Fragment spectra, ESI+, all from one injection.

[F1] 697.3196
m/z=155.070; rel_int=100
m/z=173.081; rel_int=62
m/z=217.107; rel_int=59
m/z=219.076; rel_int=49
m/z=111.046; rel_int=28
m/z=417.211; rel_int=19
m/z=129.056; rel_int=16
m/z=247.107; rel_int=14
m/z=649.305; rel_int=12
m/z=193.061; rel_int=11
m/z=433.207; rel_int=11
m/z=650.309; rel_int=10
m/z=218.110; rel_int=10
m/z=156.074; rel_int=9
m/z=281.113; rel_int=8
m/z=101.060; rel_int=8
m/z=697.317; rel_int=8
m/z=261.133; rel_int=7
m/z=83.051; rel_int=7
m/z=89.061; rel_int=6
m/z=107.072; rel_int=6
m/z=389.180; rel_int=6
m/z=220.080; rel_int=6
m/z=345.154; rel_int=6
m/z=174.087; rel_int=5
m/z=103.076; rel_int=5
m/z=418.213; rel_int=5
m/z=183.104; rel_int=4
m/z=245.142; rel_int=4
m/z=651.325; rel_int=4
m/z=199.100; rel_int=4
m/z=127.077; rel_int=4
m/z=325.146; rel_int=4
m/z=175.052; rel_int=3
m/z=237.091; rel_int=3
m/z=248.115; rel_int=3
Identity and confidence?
Small ions: 111.046 C6H7O2+, 89.061 C4H9O2+. Formula: undetermined. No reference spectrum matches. RT 5.2 min.

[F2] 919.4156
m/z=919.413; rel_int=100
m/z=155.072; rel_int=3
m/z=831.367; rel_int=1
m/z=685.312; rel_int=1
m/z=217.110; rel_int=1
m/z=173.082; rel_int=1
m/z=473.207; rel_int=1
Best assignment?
Ion C41H68NaO21+, likely [M+Na]+ of C41H68O21; structure open. This ion alone may not settle the call. RT 5.3 min.

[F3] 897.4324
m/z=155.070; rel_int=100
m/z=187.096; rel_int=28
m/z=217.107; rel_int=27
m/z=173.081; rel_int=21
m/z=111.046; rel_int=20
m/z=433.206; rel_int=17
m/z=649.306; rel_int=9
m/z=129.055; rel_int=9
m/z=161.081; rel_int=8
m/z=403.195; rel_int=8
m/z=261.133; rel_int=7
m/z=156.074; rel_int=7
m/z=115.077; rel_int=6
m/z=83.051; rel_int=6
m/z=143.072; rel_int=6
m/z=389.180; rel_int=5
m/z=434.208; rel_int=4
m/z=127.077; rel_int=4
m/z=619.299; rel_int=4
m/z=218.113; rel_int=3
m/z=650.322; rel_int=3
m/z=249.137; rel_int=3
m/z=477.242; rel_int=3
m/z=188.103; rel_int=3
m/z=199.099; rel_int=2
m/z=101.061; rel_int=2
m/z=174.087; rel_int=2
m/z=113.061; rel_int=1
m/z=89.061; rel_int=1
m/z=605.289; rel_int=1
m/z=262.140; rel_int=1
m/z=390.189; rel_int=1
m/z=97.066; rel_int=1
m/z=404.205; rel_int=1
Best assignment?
Tentative composition C41H69O21+. This ion alone may not settle the call. RT 5.3 min.

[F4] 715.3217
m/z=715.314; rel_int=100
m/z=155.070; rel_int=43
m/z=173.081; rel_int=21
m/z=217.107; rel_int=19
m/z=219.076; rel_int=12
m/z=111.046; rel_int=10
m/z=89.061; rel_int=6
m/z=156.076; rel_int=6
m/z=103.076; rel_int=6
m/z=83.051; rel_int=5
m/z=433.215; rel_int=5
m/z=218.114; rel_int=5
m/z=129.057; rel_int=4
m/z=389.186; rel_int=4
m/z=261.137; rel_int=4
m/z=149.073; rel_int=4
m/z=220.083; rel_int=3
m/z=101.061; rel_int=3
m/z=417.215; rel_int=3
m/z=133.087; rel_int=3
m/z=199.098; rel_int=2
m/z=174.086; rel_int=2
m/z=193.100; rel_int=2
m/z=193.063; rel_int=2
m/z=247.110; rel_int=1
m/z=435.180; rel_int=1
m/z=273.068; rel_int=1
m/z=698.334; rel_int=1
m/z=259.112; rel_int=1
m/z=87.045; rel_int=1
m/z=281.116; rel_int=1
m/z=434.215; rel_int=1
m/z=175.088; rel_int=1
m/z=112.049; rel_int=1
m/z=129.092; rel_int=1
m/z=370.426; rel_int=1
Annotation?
Ion C32H52NaO16+, likely [M+Na]+ of C32H52O16; structure open. This ion alone may not settle the call. RT 5.3 min.

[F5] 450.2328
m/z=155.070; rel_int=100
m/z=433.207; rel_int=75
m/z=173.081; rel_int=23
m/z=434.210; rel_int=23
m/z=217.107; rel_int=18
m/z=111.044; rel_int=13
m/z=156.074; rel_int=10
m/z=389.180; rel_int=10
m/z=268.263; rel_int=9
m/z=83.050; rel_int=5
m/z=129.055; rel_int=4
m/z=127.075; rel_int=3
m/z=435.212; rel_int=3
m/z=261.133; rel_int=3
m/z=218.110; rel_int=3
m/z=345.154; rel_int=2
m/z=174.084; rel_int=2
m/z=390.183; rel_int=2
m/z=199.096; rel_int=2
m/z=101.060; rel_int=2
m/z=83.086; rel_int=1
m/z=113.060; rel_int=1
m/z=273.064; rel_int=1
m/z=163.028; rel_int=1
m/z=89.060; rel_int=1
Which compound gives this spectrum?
Neutral losses: NH3 to 433.207. Fragments: 433.207 C20H33O10+, 217.107 C10H17O5+, 173.081 C8H13O4+. [M+NH4]+ of C20H32O10, probably 1,4,7,14,17,20-hexaoxacyclohexacosane-8,13,21,26-tetrone, O=C1CCCCC(=O)OCCOCCOC(=O)CCCCC(=O)OCCOCCO1. Likely class: Carboxylic acids and derivatives. RT 5.3 min.
Chance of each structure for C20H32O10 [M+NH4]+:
  0.74 1,4,7,14,17,20-hexaoxacyclohexacosane-8,13,21,26-tetrone, O=C1CCCCC(=O)OCCOCCOC(=O)CCCCC(=O)OCCOCCO1
  0.26 something else

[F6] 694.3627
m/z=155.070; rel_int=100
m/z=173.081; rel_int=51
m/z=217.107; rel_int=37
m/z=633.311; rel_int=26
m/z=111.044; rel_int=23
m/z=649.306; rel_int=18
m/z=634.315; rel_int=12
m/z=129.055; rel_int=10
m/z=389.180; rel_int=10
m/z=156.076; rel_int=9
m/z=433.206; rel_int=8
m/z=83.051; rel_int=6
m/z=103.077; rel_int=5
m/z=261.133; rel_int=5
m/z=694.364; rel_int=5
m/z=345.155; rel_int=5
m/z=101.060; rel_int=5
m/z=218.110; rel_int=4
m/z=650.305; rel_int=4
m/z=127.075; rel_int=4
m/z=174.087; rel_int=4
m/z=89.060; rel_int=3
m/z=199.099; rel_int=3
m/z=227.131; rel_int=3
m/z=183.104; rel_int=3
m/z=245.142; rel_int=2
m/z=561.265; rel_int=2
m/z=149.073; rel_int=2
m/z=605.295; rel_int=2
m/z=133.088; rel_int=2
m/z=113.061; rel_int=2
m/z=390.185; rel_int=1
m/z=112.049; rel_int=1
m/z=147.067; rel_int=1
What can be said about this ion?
Neutral losses: C2H7N to 649.306. Assigned ions: 217.107 C10H17O5+, 173.081 C8H13O4+. Tentative composition C32H56NO15+. RT 5.3 min.

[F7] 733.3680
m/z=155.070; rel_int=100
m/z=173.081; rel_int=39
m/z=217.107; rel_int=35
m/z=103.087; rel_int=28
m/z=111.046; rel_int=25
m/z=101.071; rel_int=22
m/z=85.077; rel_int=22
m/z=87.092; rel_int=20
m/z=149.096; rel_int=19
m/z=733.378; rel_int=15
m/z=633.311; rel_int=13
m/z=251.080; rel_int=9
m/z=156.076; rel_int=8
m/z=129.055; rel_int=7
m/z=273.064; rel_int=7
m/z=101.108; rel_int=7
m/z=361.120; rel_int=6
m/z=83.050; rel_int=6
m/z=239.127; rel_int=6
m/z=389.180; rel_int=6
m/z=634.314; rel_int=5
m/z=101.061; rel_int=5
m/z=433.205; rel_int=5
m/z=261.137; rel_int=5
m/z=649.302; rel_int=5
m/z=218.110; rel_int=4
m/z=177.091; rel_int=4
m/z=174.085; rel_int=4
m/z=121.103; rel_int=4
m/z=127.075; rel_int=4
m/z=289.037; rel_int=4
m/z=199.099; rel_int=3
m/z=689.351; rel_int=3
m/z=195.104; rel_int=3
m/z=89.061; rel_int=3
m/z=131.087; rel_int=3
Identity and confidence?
Small ions: 111.046 C6H7O2+, 103.087 C4H11N2O+, 101.108 C5H13N2+, 101.071 C4H9N2O+, 87.092 C4H11N2+, 85.077 C4H9N2+. Formula: undetermined. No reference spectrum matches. RT 5.3 min.

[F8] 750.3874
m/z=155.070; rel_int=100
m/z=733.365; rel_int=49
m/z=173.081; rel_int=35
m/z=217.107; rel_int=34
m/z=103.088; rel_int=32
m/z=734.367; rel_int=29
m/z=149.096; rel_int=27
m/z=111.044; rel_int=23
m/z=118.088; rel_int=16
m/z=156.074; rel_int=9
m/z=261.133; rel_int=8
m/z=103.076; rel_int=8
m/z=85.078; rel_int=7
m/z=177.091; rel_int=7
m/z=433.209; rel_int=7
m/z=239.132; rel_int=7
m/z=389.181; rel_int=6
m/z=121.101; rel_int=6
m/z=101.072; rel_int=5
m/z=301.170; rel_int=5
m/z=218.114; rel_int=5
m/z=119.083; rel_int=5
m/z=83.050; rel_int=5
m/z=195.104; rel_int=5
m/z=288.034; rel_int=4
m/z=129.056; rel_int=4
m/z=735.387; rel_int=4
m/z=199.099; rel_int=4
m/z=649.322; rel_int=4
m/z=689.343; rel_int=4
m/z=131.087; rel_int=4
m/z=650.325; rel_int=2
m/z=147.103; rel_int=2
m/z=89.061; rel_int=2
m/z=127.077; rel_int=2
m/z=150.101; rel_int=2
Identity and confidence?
Neutral losses: NH3 to 733.365. Small ions: 118.088 C5H12NO2+, 103.088 C4H11N2O+, 101.072 C4H9N2O+, 85.078 C4H9N2+. Formula candidates: C43H52N5O7+ (score 0.16, explains 100%); C48H52N3O5+ (score 0.11, explains 96%). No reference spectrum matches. RT 5.3 min.

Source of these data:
Organism or sample type: Homo sapiens
MS platform: Q Exactive
Preparation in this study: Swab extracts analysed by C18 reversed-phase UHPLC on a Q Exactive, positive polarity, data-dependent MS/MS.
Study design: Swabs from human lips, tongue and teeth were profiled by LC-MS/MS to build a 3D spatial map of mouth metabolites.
Material: mouth swab
Method: C18 RP-UHPLC, Q Exactive, positive mode
Project: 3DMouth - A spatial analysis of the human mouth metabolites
